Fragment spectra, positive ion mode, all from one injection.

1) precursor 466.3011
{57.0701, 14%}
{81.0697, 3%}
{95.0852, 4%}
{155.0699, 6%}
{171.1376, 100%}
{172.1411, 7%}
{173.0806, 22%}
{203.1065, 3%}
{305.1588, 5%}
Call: Likely formula C22H40O9 ([M+NH4]+, ion C22H44NO9+). Confidence 0.75. It comes off at 5.9 min.
Peaks: 305.1588: C14H25O7+ | 173.0806: C8H13O4+ | 171.1376: C10H19O2+ | 155.0699: C8H11O3+ | 57.0701: C4H9+
Candidates for C22H40O9 [M+NH4]+, with the chance of each: CCCCC(CC)C(=O)OCCOCCOCCOCCOC(=O)CCCCC(=O)O, p=0.38 | CCCCCCCC(=O)OCCOCCOCCOCCOC(=O)CCCCC(=O)O, p=0.03 | not listed, p=0.59

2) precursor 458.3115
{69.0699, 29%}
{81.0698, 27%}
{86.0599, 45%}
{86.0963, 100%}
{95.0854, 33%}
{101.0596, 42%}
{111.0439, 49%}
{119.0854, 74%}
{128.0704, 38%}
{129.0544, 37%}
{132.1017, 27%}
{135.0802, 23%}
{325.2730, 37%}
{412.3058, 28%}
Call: Likely formula C24H43NO7 ([M+H]+, ion C24H44NO7+). Confidence 0.73. It comes off at 5.9 min.
Peaks: 412.3058: C23H42NO5+ (CH2O2 lost) | 325.2730: C20H37O3+ | 135.0802: C9H11O+ | 132.1017: C6H14NO2+ | 129.0544: C6H9O3+ | 128.0704: C6H10NO2+ | 119.0854: C9H11+ | 111.0439: C6H7O2+ | 101.0596: C5H9O2+ | 95.0854: C7H11+ | 86.0963: C5H12N+ | 86.0599: C4H8NO+ | 81.0698: C6H9+ | 69.0699: C5H9+

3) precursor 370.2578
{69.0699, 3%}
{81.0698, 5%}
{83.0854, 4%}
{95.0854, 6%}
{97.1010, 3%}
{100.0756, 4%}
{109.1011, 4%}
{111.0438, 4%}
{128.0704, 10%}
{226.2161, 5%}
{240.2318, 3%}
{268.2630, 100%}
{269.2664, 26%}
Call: Ion formula probably C20H36NO5+. Confidence 0.83. It comes off at 5.9 min.
Peaks: 268.2630: C17H34NO+ | 226.2161: C14H28NO+ | 128.0704: C6H10NO2+ | 111.0438: C6H7O2+ | 109.1011: C8H13+ | 100.0756: C5H10NO+ | 95.0854: C7H11+ | 83.0854: C6H11+ | 81.0698: C6H9+

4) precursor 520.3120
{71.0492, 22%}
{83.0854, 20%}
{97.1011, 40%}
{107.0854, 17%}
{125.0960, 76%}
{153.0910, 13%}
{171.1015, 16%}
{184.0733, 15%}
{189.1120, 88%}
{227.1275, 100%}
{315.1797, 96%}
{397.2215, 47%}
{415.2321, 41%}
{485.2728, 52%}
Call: Ion formula probably C25H46NO10+. It comes off at 5.9 min.
Peaks: 485.2728: C25H41O9+ (H2O + NH3 lost) | 415.2321: C21H35O8+ | 315.1797: C16H27O6+ | 227.1275: C12H19O4+ | 189.1120: C9H17O4+ | 184.0733: C9H12O4+• | 171.1015: C9H15O3+ | 153.0910: C9H13O2+ | 125.0960: C8H13O+ | 107.0854: C8H11+ | 97.1011: C7H13+ | 83.0854: C6H11+ | 71.0492: C4H7O+

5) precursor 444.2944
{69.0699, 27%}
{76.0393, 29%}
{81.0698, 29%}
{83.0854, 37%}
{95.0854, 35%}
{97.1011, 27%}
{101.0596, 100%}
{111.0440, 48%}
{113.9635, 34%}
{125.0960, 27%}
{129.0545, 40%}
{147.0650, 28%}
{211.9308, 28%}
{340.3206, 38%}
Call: Ion formula probably C23H42NO7+. This ion alone may not settle the call. Confidence 0.50. It comes off at 5.9 min.
Peaks: 147.0650: C6H11O4+ | 129.0545: C6H9O3+ | 125.0960: C8H13O+ | 111.0440: C6H7O2+ | 101.0596: C5H9O2+ | 97.1011: C7H13+ | 95.0854: C7H11+ | 83.0854: C6H11+ | 81.0698: C6H9+ | 69.0699: C5H9+

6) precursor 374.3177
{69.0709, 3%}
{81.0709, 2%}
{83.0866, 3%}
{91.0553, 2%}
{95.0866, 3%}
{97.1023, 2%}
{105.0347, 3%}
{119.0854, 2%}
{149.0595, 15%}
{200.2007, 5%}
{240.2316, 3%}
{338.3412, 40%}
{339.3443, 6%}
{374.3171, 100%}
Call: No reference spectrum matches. No formula scored well. Precursor loses HCl to 338.3412. By mass alone: 119.0854 C9H11+. It comes off at 6.0 min.

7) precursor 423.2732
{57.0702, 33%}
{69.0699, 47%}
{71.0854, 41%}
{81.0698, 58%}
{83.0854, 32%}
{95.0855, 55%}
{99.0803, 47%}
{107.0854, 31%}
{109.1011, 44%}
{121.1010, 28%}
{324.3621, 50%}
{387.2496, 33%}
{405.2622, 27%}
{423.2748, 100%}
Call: Ion formula probably C24H39O6+. Confidence 0.90. It comes off at 6.0 min.
Peaks: 423.2748: precursor | 405.2622: C24H37O5+ (H2O lost) | 121.1010: C9H13+ | 109.1011: C8H13+ | 107.0854: C8H11+ | 99.0803: C6H11O+ | 95.0855: C7H11+ | 83.0854: C6H11+ | 81.0698: C6H9+ | 71.0854: C5H11+ | 69.0699: C5H9+ | 57.0702: C4H9+

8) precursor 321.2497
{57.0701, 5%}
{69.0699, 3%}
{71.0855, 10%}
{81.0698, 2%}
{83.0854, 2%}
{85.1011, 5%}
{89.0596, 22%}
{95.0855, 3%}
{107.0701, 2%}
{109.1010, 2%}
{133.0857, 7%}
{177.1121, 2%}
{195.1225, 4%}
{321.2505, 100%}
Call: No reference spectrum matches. No formula scored well. By mass alone: 109.1010 C8H13+, 107.0701 C4H11O3+, 95.0855 C7H11+, 89.0596 C4H9O2+, 85.1011 C6H13+, 83.0854 C6H11+, 81.0698 C6H9+, 71.0855 C5H11+, 69.0699 C5H9+, 57.0701 C4H9+. Possible markers: 89.0596 (polyethylene glycol unit). It comes off at 6.1 min.

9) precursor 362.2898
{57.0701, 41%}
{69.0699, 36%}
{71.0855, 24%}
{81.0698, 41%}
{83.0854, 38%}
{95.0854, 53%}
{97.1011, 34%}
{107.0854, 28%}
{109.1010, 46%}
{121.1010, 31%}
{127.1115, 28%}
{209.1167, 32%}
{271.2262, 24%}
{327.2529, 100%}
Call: Ion formula probably C19H40NO5+. Confidence 0.82. It comes off at 6.3 min.
Peaks: 327.2529: C19H35O4+ (H2O + NH3 lost) | 271.2262: C16H31O3+ (C3H9NO2 lost) | 127.1115: C8H15O+ | 121.1010: C9H13+ | 109.1010: C8H13+ | 107.0854: C8H11+ | 97.1011: C7H13+ | 95.0854: C7H11+ | 83.0854: C6H11+ | 81.0698: C6H9+ | 71.0855: C5H11+ | 69.0699: C5H9+ | 57.0701: C4H9+

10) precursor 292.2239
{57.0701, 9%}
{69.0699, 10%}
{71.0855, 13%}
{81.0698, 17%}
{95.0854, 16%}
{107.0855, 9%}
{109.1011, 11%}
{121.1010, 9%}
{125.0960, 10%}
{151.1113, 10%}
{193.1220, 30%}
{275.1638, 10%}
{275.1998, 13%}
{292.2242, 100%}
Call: Composition C16H31NNaO2+; not identified further. This ion alone may not settle the call. Confidence 0.91. It comes off at 6.4 min.
Peaks: 292.2242: precursor | 151.1113: C10H15O+ | 125.0960: C8H13O+ | 121.1010: C9H13+ | 109.1011: C8H13+ | 107.0855: C8H11+ | 95.0854: C7H11+ | 81.0698: C6H9+ | 71.0855: C5H11+ | 69.0699: C5H9+ | 57.0701: C4H9+

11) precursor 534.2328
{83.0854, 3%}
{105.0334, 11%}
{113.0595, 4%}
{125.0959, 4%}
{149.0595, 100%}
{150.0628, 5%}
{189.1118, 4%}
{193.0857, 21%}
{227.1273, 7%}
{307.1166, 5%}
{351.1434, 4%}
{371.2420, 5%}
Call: Likely formula C27H32O10 ([M+NH4]+, ion C27H36NO10+). Confidence 0.90. It comes off at 6.4 min.
Peaks: 351.1434: C18H23O7+ | 307.1166: C16H19O6+ | 227.1273: C12H19O4+ | 193.0857: C11H13O3+ | 149.0595: C9H9O2+ | 125.0959: C8H13O+ | 113.0595: C6H9O2+ | 105.0334: C7H5O+
Candidates for C27H32O10 [M+NH4]+, with the chance of each: O=C(CCCC(=O)OCCOCCOC(=O)c1ccccc1)OCCOCCOC(=O)c1ccccc1 (in silico), p=0.17 | CC(CC(=O)OCCOCCOC(=O)c1ccccc1)C(=O)OCCOCCOC(=O)c1ccccc1 (in silico), p=0.03 | not listed, p=0.80

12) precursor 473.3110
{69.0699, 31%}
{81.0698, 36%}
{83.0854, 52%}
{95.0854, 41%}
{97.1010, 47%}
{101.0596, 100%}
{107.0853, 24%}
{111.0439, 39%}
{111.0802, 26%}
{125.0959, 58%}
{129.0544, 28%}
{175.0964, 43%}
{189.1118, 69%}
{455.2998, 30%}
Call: Ion formula probably C25H45O8+. It comes off at 6.5 min.
Peaks: 455.2998: C25H43O7+ (H2O lost) | 189.1118: C9H17O4+ | 175.0964: C8H15O4+ | 129.0544: C6H9O3+ | 125.0959: C8H13O+ | 111.0802: C7H11O+ | 111.0439: C6H7O2+ | 107.0853: C8H11+ | 101.0596: C5H9O2+ | 97.1010: C7H13+ | 95.0854: C7H11+ | 83.0854: C6H11+ | 81.0698: C6H9+ | 69.0699: C5H9+

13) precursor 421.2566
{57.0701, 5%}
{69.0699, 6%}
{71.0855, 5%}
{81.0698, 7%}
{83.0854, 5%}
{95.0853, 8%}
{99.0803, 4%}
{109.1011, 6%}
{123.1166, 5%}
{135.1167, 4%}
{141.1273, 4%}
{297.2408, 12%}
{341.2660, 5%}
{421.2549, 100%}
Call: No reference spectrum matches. No formula scored well. By mass alone: 141.1273 C9H17O+, 135.1167 C10H15+, 123.1166 C9H15+, 109.1011 C8H13+, 99.0803 C6H11O+, 95.0853 C7H11+, 83.0854 C6H11+, 81.0698 C6H9+, 71.0855 C5H11+, 69.0699 C5H9+, 57.0701 C4H9+. It comes off at 6.5 min.

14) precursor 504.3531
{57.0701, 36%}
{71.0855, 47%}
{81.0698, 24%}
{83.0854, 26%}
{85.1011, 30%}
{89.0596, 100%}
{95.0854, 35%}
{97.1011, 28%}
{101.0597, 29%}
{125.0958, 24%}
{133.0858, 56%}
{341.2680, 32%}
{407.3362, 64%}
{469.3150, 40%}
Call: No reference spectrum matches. Formula candidates: C26H50NO8+ 0.53. Under C26H50NO8+: peaks explained: 469.3150 C26H45O7+, 407.3362 C22H47O6+, 341.2680 C20H37O4+, 133.0858 C6H13O3+, 125.0958 C8H13O+, 101.0597 C5H9O2+, 97.1011 C7H13+, 95.0854 C7H11+, 89.0596 C4H9O2+, 85.1011 C6H13+, 83.0854 C6H11+, 81.0698 C6H9+, 71.0855 C5H11+, 57.0701 C4H9+. Precursor loses H2O + NH3 to 469.3150. It comes off at 6.8 min.

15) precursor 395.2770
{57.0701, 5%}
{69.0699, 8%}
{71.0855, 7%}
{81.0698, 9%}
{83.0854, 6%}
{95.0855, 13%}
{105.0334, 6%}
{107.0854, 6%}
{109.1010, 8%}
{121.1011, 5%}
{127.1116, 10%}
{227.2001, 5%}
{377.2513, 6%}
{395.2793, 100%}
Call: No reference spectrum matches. No formula scored well. By mass alone: 127.1116 C8H15O+, 121.1011 C9H13+, 109.1010 C8H13+, 107.0854 C8H11+, 95.0855 C7H11+, 83.0854 C6H11+, 81.0698 C6H9+, 71.0855 C5H11+, 69.0699 C5H9+, 57.0701 C4H9+. It comes off at 6.8 min.

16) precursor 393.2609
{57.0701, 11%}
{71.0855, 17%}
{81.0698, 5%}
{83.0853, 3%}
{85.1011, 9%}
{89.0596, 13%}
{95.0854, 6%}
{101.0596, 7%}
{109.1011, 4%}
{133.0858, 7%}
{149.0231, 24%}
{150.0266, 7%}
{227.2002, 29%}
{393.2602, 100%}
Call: Likely formula C21H38O5 ([M+Na]+, ion C21H38NaO5+). Confidence 0.77. It comes off at 7.0 min.
Peaks: 393.2602: precursor | 227.2002: C14H27O2+ | 109.1011: C8H13+ | 101.0596: C5H9O2+ | 95.0854: C7H11+ | 85.1011: C6H13+ | 83.0853: C6H11+ | 81.0698: C6H9+ | 71.0855: C5H11+ | 57.0701: C4H9+

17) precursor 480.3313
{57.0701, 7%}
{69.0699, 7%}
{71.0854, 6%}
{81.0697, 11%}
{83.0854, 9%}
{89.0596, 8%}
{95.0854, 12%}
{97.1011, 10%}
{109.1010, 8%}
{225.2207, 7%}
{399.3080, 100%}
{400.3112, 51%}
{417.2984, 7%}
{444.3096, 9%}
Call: Composition C27H46NO6+; not identified further. It comes off at 7.0 min.

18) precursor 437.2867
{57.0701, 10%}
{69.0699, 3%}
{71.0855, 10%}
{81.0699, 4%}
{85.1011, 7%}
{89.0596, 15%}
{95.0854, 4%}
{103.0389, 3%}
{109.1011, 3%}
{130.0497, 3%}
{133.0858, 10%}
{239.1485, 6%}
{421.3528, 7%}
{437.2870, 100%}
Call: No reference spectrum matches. No formula scored well. By mass alone: 133.0858 C6H13O3+, 130.0497 C5H8NO3+, 109.1011 C8H13+, 103.0389 C4H7O3+, 95.0854 C7H11+, 89.0596 C4H9O2+, 85.1011 C6H13+, 81.0699 C6H9+, 71.0855 C5H11+, 69.0699 C5H9+, 57.0701 C4H9+. Possible markers: 133.0858 (polyethylene glycol unit), 89.0596 (polyethylene glycol unit). It comes off at 7.2 min.

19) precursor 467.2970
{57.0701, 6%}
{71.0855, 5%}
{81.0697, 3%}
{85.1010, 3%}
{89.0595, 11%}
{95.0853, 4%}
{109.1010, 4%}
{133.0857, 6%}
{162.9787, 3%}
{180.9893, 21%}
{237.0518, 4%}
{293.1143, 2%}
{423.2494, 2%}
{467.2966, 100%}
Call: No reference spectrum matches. Formula candidates: C24H44NaO7+ 0.17. By mass alone: 133.0857 C6H13O3+, 109.1010 C8H13+, 95.0853 C7H11+, 89.0595 C4H9O2+, 85.1010 C6H13+, 81.0697 C6H9+, 71.0855 C5H11+, 57.0701 C4H9+. Possible markers: 133.0857 (polyethylene glycol unit), 89.0595 (polyethylene glycol unit). It comes off at 7.4 min.

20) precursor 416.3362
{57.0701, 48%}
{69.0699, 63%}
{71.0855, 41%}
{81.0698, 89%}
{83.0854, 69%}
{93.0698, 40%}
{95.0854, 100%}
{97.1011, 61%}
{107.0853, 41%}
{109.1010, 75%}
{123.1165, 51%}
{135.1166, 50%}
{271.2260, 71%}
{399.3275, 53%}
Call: Ion formula probably C23H46NO5+. The call may need more than this one scan. Confidence 0.68. It comes off at 7.5 min.
Peaks: 271.2260: C16H31O3+ | 135.1166: C10H15+ | 123.1165: C9H15+ | 109.1010: C8H13+ | 107.0853: C8H11+ | 97.1011: C7H13+ | 95.0854: C7H11+ | 93.0698: C7H9+ | 83.0854: C6H11+ | 81.0698: C6H9+ | 71.0855: C5H11+ | 69.0699: C5H9+ | 57.0701: C4H9+

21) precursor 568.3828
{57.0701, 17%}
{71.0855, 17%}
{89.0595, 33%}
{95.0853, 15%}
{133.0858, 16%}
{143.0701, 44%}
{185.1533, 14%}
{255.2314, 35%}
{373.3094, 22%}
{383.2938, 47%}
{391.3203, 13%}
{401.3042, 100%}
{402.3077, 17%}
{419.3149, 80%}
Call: Ion formula probably C31H54NO8+. Confidence 0.59. It comes off at 7.7 min.
Peaks: 419.3149: C26H43O4+ | 401.3042: C26H41O3+ | 391.3203: C25H43O3+ | 373.3094: C25H41O2+ | 255.2314: C16H31O2+ | 185.1533: C11H21O2+ | 143.0701: C7H11O3+ | 95.0853: C7H11+ | 71.0855: C5H11+ | 57.0701: C4H9+

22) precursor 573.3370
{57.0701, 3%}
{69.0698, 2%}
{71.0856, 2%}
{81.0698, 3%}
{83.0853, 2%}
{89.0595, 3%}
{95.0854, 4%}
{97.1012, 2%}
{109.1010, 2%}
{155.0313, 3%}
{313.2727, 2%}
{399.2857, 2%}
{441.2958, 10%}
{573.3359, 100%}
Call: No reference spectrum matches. Formula candidates: C28H49N2O10+ 0.53. Under C28H49N2O10+: fragments: 441.2958 C23H41N2O6+, 399.2857 C21H39N2O5+, 313.2727 C19H37O3+, 109.1010 C8H13+, 97.1012 C7H13+, 95.0854 C7H11+, 89.0595 C4H9O2+, 83.0853 C6H11+, 81.0698 C6H9+, 71.0856 C5H11+, 69.0698 C5H9+, 57.0701 C4H9+. Precursor loses C5H8O4 to 441.2958. It comes off at 7.7 min.

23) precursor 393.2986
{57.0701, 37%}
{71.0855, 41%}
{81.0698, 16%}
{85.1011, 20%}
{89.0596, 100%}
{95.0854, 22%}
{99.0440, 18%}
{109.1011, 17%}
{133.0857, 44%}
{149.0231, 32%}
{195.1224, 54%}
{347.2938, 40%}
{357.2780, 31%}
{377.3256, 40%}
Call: Ion formula probably C22H42NaO4+. Confidence 0.80. It comes off at 7.8 min.
Peaks: 109.1011: C8H13+ | 99.0440: C5H7O2+ | 95.0854: C7H11+ | 85.1011: C6H13+ | 81.0698: C6H9+ | 71.0855: C5H11+ | 57.0701: C4H9+

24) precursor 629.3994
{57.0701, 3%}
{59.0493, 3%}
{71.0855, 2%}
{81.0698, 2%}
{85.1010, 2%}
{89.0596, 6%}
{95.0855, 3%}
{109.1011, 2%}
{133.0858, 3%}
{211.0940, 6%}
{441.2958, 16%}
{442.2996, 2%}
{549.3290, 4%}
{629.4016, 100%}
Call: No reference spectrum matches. No formula scored well. By mass alone: 133.0858 C6H13O3+, 109.1011 C8H13+, 95.0855 C7H11+, 89.0596 C4H9O2+, 85.1010 C6H13+, 81.0698 C6H9+, 71.0855 C5H11+, 59.0493 C3H7O+, 57.0701 C4H9+. Possible markers: 133.0858 (polyethylene glycol unit), 89.0596 (polyethylene glycol unit). It comes off at 8.2 min.

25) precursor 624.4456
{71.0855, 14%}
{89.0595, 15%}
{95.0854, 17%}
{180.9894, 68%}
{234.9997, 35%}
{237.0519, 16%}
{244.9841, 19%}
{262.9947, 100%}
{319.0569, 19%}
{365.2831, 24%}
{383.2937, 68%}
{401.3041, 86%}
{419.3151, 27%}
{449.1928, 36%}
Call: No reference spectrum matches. No formula scored well. By mass alone: 95.0854 C7H11+, 89.0595 C4H9O2+, 71.0855 C5H11+. Possible markers: 89.0595 (polyethylene glycol unit). It comes off at 8.2 min.

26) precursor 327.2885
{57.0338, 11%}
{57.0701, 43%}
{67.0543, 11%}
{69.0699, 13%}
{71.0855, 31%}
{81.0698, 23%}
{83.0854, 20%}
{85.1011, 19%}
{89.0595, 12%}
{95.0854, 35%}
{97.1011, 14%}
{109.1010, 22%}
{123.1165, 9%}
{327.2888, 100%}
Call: Tentatively the lipid MG 17:0 (C20H40O4, [M+H-H2O]+). Confidence 0.66. It comes off at 8.3 min.
Peaks: 327.2888: precursor | 123.1165: C9H15+ | 109.1010: C8H13+ | 97.1011: C7H13+ | 95.0854: C7H11+ | 85.1011: C6H13+ | 83.0854: C6H11+ | 81.0698: C6H9+ | 71.0855: C5H11+ | 69.0699: C5H9+ | 67.0543: C5H7+ | 57.0701: C4H9+ | 57.0338: C3H5O+

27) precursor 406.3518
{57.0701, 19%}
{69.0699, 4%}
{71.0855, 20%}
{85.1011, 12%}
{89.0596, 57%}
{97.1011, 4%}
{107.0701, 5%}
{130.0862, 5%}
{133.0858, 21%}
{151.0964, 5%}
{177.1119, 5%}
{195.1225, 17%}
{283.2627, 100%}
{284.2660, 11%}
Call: Likely formula C22H44O5 ([M+NH4]+, ion C22H48NO5+). This scan alone may not settle the call. Confidence 0.82. It comes off at 8.4 min.
Peaks: 195.1225: C8H19O5+ | 151.0964: C6H15O4+ | 107.0701: C4H11O3+ | 85.1011: C6H13+ | 71.0855: C5H11+ | 57.0701: C4H9+
Candidates for C22H44O5 [M+NH4]+, with the chance of each: 2-[2-(2-hydroxyethoxy)ethoxy]ethyl hexadecanoate, CCCCCCCCCCCCCCCC(=O)OCCOCCOCCO, p=0.39 | not listed, p=0.61

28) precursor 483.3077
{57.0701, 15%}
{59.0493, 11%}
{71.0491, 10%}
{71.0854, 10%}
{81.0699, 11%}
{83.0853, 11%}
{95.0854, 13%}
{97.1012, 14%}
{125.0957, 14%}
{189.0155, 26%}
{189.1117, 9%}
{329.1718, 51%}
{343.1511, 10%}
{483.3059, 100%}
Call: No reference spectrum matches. Formula candidates: C23H48O8P+ 0.64. Top candidate: [M+H]+ of C23H47O8P. Under C23H48O8P+: assigned ions: 343.1511 C13H28O8P+, 329.1718 C13H30O7P+, 189.1117 C9H17O4+, 189.0155 C3H10O7P+, 125.0957 C8H13O+, 97.1012 C7H13+, 95.0854 C7H11+, 83.0853 C6H11+, 81.0699 C6H9+, 71.0854 C5H11+, 71.0491 C4H7O+, 59.0493 C3H7O+, 57.0701 C4H9+. It comes off at 9.1 min.

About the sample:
Source given for the study: built environment
Acquired on: Q Exactive
Surface location: stair_handrail
Extract: 50% ethanol
Method: C18 positive ESI Q Exactive Plus
Material: metal surface swab
Setting: research building
Data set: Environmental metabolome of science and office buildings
Tags: built environment
